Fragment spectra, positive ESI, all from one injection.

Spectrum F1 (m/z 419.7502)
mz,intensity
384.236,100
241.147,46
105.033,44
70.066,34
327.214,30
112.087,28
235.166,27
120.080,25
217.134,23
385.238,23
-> Fragments with one fitting formula: 112.087 C5H10N3+. Retention time: 4.8 min.

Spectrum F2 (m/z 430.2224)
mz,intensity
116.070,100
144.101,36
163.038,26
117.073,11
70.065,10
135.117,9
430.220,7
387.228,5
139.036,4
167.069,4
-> Likely formula C24H31NO6 ([M+H]+, ion C24H32NO6+). Likely class: Carboxylic acids and derivatives. Retention time: 4.8 min.
Annotated peaks: 430.220 C24H32NO6+ precursor | 163.038 C9H7O3+ | 144.101 C7H14NO2+ | 135.117 C10H15+ | 116.070 C5H10NO2+ | 70.065 C4H8N+

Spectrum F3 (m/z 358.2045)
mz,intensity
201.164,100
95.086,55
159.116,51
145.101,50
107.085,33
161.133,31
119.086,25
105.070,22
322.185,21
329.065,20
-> Likely formula C18H31NO4S ([M+H]+, ion C18H32NO4S+). Retention time: 4.8 min.
Annotated peaks: 201.164 C15H21+ | 161.133 C12H17+ | 159.116 C12H15+ | 145.101 C11H13+ | 119.086 C9H11+ | 107.085 C8H11+ | 105.070 C8H9+ | 95.086 C7H11+

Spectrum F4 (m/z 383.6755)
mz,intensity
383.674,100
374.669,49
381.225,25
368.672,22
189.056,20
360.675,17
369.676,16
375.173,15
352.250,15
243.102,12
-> Unassigned. Retention time: 4.8 min.

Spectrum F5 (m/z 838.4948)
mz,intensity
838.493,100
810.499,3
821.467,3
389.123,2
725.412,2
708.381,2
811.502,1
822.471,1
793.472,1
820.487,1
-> Neutral losses: NH3 to 821.467, CO to 810.499, CH3NO to 793.472. Retention time: 4.9 min.

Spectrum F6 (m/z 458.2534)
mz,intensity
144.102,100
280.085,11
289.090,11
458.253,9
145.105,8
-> Tentative composition C26H36NO6+. Retention time: 4.9 min.
Annotated peaks: 458.253 C26H36NO6+ precursor | 144.102 C7H14NO2+

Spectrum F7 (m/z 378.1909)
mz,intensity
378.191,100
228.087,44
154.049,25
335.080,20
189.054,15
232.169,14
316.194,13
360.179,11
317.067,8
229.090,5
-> Tentative composition C20H28NO6+. Retention time: 4.9 min.
Annotated peaks: 378.191 C20H28NO6+ precursor | 360.179 C20H26NO5+ | 232.169 C15H22NO+ | 228.087 C10H14NO5+ | 189.054 C11H9O3+ | 154.049 C7H8NO3+

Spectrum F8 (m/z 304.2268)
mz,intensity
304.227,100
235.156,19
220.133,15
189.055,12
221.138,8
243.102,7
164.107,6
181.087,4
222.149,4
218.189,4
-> Tentative composition C19H30NO2+. Retention time: 5.0 min.

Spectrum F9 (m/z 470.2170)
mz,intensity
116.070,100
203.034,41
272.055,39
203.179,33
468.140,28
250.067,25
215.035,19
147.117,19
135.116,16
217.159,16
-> Fragments with one fitting formula: 147.117 C11H15+, 135.116 C10H15+, 116.070 C5H10NO2+. Retention time: 5.0 min.

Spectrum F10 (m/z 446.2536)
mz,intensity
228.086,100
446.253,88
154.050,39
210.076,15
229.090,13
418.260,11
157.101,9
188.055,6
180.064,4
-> Fragments with one fitting formula: 157.101 C12H13+, 154.050 C7H8NO3+. Retention time: 5.1 min.

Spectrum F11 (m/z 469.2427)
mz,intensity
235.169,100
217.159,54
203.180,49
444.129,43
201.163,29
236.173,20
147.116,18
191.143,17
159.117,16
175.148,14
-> Tentative composition C24H37O9+. Retention time: 5.1 min.
Annotated peaks: 235.169 C15H23O2+ | 217.159 C15H21O+ | 203.180 C15H23+ | 201.163 C15H21+ | 191.143 C13H19O+ | 175.148 C13H19+ | 159.117 C12H15+ | 147.116 C11H15+

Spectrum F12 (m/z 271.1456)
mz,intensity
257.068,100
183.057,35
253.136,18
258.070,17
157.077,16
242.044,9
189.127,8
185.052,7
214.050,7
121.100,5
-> Neutral losses: H2O to 253.136. Fragments with one fitting formula: 121.100 C9H13+. Retention time: 5.2 min.

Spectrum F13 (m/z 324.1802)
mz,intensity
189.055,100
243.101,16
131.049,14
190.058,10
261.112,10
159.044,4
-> Likely formula C17H22O5 ([M+NH4]+, ion C17H26NO5+). Some main peaks are unassigned, so the spectrum may be mixed. Retention time: 5.4 min.

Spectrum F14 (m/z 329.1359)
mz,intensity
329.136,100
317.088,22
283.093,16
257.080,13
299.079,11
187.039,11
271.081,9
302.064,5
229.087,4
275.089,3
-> Ion formula C17H22NaO5+; adduct and structure open. This ion alone may not settle the call. Retention time: 5.4 min.

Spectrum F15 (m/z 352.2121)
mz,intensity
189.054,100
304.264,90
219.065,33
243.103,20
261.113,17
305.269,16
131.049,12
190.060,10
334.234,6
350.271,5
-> Likely formula C19H26O5 ([M+NH4]+, ion C19H30NO5+). Some main peaks are unassigned, so the spectrum may be mixed. Retention time: 5.4 min.

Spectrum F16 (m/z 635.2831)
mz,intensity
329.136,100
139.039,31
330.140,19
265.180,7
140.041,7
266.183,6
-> Tentative composition C34H44NaO10+. Retention time: 5.4 min.
Annotated peaks: 329.136 C17H22NaO5+ | 265.180 C16H25O3+ | 139.039 C7H7O3+

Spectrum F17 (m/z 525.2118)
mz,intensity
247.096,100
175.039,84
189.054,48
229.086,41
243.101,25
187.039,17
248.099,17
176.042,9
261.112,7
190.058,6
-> Likely formula C29H32O9 ([M+H]+, ion C29H33O9+). Likely class: Coumarins and derivatives. Retention time: 5.5 min.
Annotated peaks: 261.112 C15H17O4+ | 247.096 C14H15O4+ | 243.101 C15H15O3+ | 229.086 C14H13O3+ | 189.054 C11H9O3+ | 187.039 C11H7O3+ | 175.039 C10H7O3+
Candidates for C29H32O9 [M+H]+, with the chance of each: 16% COc1ccc2ccc(=O)oc2c1CC(OC(Cc1c(O)ccc2ccc(=O)oc12)C(C)(C)O)C(C)(C)O (in silico) | 84% none of these

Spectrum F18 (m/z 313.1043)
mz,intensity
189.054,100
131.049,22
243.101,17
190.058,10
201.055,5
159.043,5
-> Tentative composition C16H18NaO5+. Retention time: 5.5 min.
Annotated peaks: 243.101 C15H15O3+ | 201.055 C12H9O3+ | 189.054 C11H9O3+ | 159.043 C10H7O2+ | 131.049 C9H7O+

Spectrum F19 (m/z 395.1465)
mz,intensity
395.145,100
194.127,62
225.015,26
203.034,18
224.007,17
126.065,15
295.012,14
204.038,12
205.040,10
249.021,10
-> Ion formula C21H24NaO6+; adduct and structure open. Retention time: 5.6 min.

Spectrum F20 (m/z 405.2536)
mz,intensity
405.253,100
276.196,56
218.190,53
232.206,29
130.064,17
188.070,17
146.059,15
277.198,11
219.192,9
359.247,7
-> Tentative composition C26H33N2O2+. Retention time: 5.6 min.
Annotated peaks: 405.253 C26H33N2O2+ precursor | 359.247 C25H31N2+ | 276.196 C17H26NO2+ | 232.206 C16H26N+ | 218.190 C15H24N+ | 188.070 C11H10NO2+ | 146.059 C9H8NO+ | 130.064 C9H8N+

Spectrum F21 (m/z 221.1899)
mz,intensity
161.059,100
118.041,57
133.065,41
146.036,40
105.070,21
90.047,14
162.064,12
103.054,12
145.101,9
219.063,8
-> Likely formula C15H24O ([M+H]+, ion C15H25O+). Some main peaks are unassigned, so the spectrum may be mixed. Retention time: 5.6 min.

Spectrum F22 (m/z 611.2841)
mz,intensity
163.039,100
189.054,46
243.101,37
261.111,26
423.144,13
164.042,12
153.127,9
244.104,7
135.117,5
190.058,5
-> Likely formula C34H42O10 ([M+H]+, ion C34H43O10+). Retention time: 5.8 min.
Annotated peaks: 423.144 C24H23O7+ | 261.111 C15H17O4+ | 243.101 C15H15O3+ | 189.054 C11H9O3+ | 163.039 C9H7O3+ | 153.127 C10H17O+ | 135.117 C10H15+

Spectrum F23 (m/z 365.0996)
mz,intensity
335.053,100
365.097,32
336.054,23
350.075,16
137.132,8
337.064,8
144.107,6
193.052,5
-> [M+Na]+ of C19H18O6; a weak lead is 6-Demethoxytangeretin, COc1ccc(-c2cc(=O)c3c(OC)cc(OC)c(OC)c3o2)cc1 or something close to it. Likely class: Flavonoids. Retention time: 5.8 min.
Annotated peaks: 365.097 C19H18NaO6+ precursor | 350.075 C18H15NaO6+• | 335.053 C17H12NaO6+
Candidates for C19H18O6 [M+Na]+, with the chance of each: 30% Scutellarein tetramethyl ether, COc1ccc(-c2cc(=O)c3c(OC)c(OC)c(OC)cc3o2)cc1 | 7% 6-Demethoxytangeretin, COc1ccc(-c2cc(=O)c3c(OC)cc(OC)c(OC)c3o2)cc1 | 63% none of these

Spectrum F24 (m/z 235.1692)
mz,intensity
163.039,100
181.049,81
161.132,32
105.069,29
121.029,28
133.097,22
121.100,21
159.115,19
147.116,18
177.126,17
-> Ion formula C15H23O2+; adduct and structure open. Retention time: 5.8 min.

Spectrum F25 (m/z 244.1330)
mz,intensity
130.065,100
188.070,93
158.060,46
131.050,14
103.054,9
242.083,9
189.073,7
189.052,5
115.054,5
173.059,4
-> Likely formula C15H17NO2 ([M+H]+, ion C15H18NO2+). Likely class: Quinolines and derivatives. Retention time: 5.9 min.
Annotated peaks: 188.070 C11H10NO2+ | 173.059 C11H9O2+ | 158.060 C10H8NO+ | 130.065 C9H8N+ | 115.054 C9H7+ | 103.054 C8H7+
Candidates for C15H17NO2 [M+H]+, with the chance of each: 46% Atanine, COc1c(CC=C(C)C)c(=O)[nH]c2ccccc12 | 4% 2-methoxy-3-(3-methylbut-2-enyl)-1H-quinolin-4-one, COc1[nH]c2ccccc2c(=O)c1CC=C(C)C | 50% none of these

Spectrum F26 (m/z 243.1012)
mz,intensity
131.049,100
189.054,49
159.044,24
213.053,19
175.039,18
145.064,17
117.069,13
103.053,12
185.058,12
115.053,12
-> Tentative composition C15H15O3+. This ion alone may not settle the call. Retention time: 5.9 min.
Annotated peaks: 189.054 C11H9O3+ | 185.058 C12H9O2+ | 175.039 C10H7O3+ | 159.044 C10H7O2+ | 145.064 C10H9O+ | 131.049 C9H7O+ | 117.069 C9H9+ | 103.053 C8H7+

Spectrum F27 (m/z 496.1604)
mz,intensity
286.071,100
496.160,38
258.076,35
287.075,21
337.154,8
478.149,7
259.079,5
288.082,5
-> Likely formula C26H25NO9 ([M+H]+, ion C26H26NO9+). Retention time: 6.0 min.
Annotated peaks: 496.160 C26H26NO9+ precursor | 478.149 C26H24NO8+ | 286.071 C15H12NO5+ | 258.076 C14H12NO4+
Candidates for C26H25NO9 [M+H]+, with the chance of each: 14% COc1cc(O)c2c(=O)c3ccc4c(c3n(C)c2c1)OC(CO)C(c1cc(OC)c(O)c(OC)c1)O4 (in silico) | 86% none of these

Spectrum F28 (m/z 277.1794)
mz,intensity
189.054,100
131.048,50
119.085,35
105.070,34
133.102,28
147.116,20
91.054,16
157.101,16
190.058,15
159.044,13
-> Likely formula C17H24O3 ([M+H]+, ion C17H25O3+). Retention time: 6.0 min.
Annotated peaks: 157.101 C12H13+ | 147.116 C11H15+ | 131.048 C9H7O+ | 119.085 C9H11+ | 105.070 C8H9+ | 91.054 C7H7+

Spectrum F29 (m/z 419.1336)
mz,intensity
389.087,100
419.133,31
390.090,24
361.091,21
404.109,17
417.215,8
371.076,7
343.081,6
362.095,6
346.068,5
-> [M+H]+ of C21H22O9; a weak lead is 7-Hydroxy-3,3',4',5,6,8-hexamethoxyflavone, COc1ccc(-c2oc3c(OC)c(O)c(OC)c(OC)c3c(=O)c2OC)cc1OC or something close to it. Likely class: Flavonoids. Retention time: 6.0 min.
Annotated peaks: 419.133 C21H23O9+ precursor | 404.109 C20H20O9+• | 389.087 C19H17O9+ | 371.076 C19H15O8+ | 361.091 C18H17O8+ | 343.081 C18H15O7+
Candidates for C21H22O9 [M+H]+, with the chance of each: 30% COc1ccc(-c2oc3c(OC)c(OC)c(OC)c(O)c3c(=O)c2OC)cc1OC | 7% Natsudaidain, COc1ccc(-c2oc3c(OC)c(OC)c(OC)c(OC)c3c(=O)c2O)cc1OC | 5% 7-Hydroxy-3,3',4',5,6,8-hexamethoxyflavone, COc1ccc(-c2oc3c(OC)c(O)c(OC)c(OC)c3c(=O)c2OC)cc1OC | 3% Gardenin A, COc1cc(-c2cc(=O)c3c(O)c(OC)c(OC)c(OC)c3o2)cc(OC)c1OC | 55% none of these

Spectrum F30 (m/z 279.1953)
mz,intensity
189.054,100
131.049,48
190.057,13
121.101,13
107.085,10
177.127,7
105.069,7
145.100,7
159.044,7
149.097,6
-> Ion formula C17H27O3+; adduct and structure open. This scan alone may not settle the call. Some main peaks are unassigned, so the spectrum may be mixed. Retention time: 6.2 min.

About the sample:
Source given for the study: food metagenome
MS platform: maXis
Material: food
Extract: ethanol-water
Method: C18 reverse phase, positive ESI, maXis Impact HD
Project: GFOP - Food - Plate1-26;28
Accession: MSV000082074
